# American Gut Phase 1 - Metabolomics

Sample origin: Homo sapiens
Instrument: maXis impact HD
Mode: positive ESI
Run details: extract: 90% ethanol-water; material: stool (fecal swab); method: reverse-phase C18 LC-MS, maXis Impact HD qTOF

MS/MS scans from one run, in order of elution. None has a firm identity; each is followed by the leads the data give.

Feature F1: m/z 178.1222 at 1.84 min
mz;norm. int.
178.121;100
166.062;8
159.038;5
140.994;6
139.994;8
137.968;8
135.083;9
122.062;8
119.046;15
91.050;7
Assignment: The ion is C11H16NO+. A better scan would help confirm this.

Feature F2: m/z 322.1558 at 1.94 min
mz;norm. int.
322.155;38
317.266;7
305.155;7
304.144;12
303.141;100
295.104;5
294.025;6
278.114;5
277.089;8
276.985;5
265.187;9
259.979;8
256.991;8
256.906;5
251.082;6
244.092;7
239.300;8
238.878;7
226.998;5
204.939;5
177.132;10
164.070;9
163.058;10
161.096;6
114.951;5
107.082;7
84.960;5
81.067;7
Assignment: Tentative composition C19H20N3O2+. A better scan would help confirm this.

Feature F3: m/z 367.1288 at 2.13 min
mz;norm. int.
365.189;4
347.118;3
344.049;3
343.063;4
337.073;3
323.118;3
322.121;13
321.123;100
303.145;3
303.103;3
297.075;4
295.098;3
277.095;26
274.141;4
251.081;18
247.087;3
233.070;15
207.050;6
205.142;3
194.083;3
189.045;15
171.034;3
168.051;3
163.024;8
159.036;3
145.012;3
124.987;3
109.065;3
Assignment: Precursor loses CH2O2 to 321.123. Tentative composition C18H18F3N2O3+. A better scan would help confirm this.

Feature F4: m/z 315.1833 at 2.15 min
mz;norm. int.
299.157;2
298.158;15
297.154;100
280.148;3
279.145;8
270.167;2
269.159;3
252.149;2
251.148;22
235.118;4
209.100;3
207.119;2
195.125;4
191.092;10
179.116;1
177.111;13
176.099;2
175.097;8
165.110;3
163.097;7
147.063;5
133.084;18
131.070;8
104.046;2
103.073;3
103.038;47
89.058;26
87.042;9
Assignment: Probably not a sample metabolite as such: magnesium adduct ion, MgC15H31O3S+. Estimated probability 0.50.

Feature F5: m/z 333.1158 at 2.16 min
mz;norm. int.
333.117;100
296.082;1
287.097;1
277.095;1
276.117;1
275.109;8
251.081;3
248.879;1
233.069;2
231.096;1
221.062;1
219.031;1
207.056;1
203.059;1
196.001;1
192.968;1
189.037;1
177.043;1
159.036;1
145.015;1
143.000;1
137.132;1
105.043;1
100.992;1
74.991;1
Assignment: Tentative composition C12H22NaO9+. A better scan would help confirm this. Estimated probability 0.87.

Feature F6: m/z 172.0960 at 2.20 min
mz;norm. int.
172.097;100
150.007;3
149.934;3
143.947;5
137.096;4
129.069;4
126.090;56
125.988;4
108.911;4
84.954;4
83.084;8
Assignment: Precursor loses CH2O2 to 126.090. The ion is C8H14NO3+. A better scan would help confirm this.

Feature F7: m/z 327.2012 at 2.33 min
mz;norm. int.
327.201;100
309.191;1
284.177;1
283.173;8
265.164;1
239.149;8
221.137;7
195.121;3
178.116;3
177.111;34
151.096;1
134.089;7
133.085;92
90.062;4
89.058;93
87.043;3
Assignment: The ion is C14H31O8+. Likely class: Organooxygen compounds. Estimated probability 1.00.

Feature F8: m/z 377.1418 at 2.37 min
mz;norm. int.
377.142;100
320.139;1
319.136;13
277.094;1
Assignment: Tentative composition C14H26NaO10+. Estimated probability 0.84.

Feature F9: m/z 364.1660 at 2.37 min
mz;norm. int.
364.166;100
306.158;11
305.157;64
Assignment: Tentative composition C21H22N3O3+. A better scan would help confirm this.

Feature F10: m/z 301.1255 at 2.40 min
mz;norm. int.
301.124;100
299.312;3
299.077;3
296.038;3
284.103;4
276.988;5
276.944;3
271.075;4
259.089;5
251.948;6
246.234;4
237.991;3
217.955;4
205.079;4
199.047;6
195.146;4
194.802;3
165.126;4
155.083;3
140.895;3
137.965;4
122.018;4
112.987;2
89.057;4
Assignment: The ion is C12H22NaO7+. This ion alone may not settle the call.

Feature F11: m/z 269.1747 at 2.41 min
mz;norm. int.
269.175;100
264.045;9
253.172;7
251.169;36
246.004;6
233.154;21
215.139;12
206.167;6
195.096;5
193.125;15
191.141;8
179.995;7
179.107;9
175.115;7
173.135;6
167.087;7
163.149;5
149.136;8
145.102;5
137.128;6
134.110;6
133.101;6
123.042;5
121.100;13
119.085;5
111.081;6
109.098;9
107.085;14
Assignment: Precursor loses 2 H2O to 233.154. The ion is C15H25O4+.

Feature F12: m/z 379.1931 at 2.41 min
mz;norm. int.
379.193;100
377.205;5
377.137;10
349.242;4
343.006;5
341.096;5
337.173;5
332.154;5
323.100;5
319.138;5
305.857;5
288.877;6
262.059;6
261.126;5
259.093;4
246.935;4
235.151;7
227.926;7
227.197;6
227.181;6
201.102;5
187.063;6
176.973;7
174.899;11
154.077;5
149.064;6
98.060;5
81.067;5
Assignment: Tentative composition C15H32NaO9+. This ion alone may not settle the call.

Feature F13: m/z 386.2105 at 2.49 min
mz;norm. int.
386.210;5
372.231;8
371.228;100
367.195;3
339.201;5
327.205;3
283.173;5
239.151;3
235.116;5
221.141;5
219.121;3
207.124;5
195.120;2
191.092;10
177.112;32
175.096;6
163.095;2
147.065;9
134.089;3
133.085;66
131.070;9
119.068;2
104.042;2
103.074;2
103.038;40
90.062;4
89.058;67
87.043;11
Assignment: Probably not a sample metabolite as such: magnesium adduct ion, MgC13H34N2O9+. Estimated probability 0.74.

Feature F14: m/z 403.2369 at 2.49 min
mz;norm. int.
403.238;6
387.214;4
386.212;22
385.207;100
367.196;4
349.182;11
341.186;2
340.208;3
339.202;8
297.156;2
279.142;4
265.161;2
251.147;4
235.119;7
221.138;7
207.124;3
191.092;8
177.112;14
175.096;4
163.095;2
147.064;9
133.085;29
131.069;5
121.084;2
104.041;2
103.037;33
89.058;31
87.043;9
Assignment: Probably not a sample metabolite as such: magnesium adduct ion, MgC14H36N4O6Na+. Estimated probability 0.73.

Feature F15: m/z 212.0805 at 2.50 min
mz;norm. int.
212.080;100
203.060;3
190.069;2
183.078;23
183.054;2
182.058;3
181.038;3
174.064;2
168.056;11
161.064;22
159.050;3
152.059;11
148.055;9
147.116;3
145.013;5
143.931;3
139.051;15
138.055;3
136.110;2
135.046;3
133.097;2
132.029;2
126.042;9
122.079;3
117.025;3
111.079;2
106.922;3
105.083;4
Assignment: Precursor loses CH5N to 181.038. Tentative composition C12H10N3O+. A better scan would help confirm this.

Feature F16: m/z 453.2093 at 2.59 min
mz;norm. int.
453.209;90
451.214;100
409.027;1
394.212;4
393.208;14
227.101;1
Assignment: The ion is C18H38KO10+. This ion alone may not settle the call.

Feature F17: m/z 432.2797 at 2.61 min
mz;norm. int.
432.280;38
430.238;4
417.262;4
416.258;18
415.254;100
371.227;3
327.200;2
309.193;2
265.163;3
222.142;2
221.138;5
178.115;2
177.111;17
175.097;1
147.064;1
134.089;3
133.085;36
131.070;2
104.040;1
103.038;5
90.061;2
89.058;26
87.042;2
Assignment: Precursor loses NH3 to 415.254. [M+NH4]+ of C18H38O10, probably Nonaethylene glycol, OCCOCCOCCOCCOCCOCCOCCOCCOCCO. Likely class: Organooxygen compounds. Estimated probability 0.87.
Possible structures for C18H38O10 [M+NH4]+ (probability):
  Nonaethylene glycol, OCCOCCOCCOCCOCCOCCOCCOCCOCCO 0.87
  none of these 0.13

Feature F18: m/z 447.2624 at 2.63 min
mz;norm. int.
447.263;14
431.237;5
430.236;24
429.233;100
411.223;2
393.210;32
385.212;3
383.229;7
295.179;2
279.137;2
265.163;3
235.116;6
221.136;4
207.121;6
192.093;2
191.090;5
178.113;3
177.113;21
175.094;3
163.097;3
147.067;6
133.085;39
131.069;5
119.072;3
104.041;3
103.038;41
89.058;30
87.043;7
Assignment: Small ions: 103.038 C4H7O3+, 87.043 C4H7O2+.

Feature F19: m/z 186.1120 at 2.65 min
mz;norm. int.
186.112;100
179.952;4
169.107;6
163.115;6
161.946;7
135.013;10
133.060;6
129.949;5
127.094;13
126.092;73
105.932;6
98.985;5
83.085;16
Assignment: Precursor loses C2H4O2 to 126.092. The ion is C9H16NO3+. A better scan would help confirm this. Estimated probability 0.95.
